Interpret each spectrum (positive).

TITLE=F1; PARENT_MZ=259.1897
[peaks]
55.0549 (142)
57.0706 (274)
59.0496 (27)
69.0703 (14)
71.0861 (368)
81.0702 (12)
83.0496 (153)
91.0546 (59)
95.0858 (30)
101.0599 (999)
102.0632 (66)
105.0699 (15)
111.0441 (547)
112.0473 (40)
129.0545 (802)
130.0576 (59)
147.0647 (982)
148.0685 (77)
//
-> Small ions: 101.0599 C5H9O2+, 83.0496 C5H7O+, 71.0861 C5H11+, 57.0706 C4H9+, 55.0549 C4H7+. It comes off at 16.7 min.

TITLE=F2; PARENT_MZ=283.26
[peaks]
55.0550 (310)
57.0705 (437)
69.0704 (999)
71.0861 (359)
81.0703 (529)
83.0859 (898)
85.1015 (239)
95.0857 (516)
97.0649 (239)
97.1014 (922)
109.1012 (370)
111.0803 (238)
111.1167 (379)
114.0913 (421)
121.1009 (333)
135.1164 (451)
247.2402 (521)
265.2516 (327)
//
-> Small ions: 83.0859 C6H11+, 81.0703 C6H9+, 71.0861 C5H11+, 69.0704 C5H9+, 57.0705 C4H9+, 55.0550 C4H7+. It comes off at 16.7 min.

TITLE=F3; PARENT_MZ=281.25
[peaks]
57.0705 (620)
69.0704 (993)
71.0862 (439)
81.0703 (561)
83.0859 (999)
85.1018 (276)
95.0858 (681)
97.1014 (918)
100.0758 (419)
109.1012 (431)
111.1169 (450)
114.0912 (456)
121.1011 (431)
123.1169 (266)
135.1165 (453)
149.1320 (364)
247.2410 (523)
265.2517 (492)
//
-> Small ions: 85.1018 C6H13+, 81.0703 C6H9+, 71.0862 C5H11+, 69.0704 C5H9+, 57.0705 C4H9+. It comes off at 16.8 min.

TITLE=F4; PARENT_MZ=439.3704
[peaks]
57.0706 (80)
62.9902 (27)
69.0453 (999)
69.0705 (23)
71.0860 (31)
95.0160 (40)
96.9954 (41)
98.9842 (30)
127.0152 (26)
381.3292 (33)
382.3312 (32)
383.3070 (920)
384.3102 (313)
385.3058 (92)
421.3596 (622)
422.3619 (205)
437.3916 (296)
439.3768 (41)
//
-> Small ions: 69.0453 C3H5N2+, 57.0706 C4H9+. It comes off at 16.8 min.

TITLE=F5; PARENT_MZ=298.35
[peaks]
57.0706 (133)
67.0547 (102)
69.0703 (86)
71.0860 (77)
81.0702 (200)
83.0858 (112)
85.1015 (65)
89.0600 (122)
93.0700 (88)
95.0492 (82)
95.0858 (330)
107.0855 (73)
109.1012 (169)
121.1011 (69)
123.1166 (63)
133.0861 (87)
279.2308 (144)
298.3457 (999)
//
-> Small ions: 95.0858 C7H11+, 95.0492 C6H7O+, 93.0700 C7H9+, 89.0600 C4H9O2+, 85.1015 C6H13+, 83.0858 C6H11+, 81.0702 C6H9+, 71.0860 C5H11+, 69.0703 C5H9+, 67.0547 C5H7+, 57.0706 C4H9+. Commonly read as 89.0600 (polyethylene glycol unit), though other structures fit. It comes off at 16.8 min.

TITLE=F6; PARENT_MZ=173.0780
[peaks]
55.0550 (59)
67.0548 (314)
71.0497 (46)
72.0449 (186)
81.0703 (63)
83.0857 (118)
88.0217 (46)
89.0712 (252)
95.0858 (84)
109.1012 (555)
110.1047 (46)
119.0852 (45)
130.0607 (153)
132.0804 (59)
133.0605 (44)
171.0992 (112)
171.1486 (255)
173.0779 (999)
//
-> Unassigned. It comes off at 16.8 min.

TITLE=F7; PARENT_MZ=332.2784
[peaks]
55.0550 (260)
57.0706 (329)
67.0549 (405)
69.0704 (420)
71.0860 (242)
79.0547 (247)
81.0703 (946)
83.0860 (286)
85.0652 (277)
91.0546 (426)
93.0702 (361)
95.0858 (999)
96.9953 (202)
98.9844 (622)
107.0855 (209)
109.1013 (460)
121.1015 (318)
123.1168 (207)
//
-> Small ions: 123.1168 C9H15+, 121.1015 C9H13+, 109.1013 C8H13+, 107.0855 C8H11+, 95.0858 C7H11+, 93.0702 C7H9+, 91.0546 C7H7+, 85.0652 C5H9O+, 83.0860 C6H11+, 81.0703 C6H9+, 79.0547 C6H7+, 71.0860 C5H11+, 69.0704 C5H9+, 67.0549 C5H7+, 57.0706 C4H9+, 55.0550 C4H7+. Commonly read as 91.0546 (benzyl or tropylium), though other structures fit. It comes off at 16.8 min.

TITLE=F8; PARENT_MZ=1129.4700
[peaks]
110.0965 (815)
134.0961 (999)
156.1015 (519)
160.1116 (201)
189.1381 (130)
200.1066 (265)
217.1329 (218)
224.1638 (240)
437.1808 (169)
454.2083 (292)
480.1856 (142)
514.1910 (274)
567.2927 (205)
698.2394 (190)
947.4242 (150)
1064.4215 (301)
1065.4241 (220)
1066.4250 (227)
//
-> Small ions: 134.0961 C9H12N+, 110.0965 C7H12N+. It comes off at 16.8 min.

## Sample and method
Source: Streptomyces griseoflavus
Mass spectrometer: Q Exactive
Preparation in this study: LC-purified hormaomycin analysed on a Q Exactive mass spectrometer.
Study design: LC-MS analysis of a liquid chromatography purified hormaomycin sample from Streptomyces griseoflavus W384. The single run serves as a reference for the natural product hormaomycin.
Method: Q Exactive
Run type: standard
Material: hormaomycin (LC purified)
Strain: W384
Study: hormaomycin (Streptomyces griseoflavus W384)
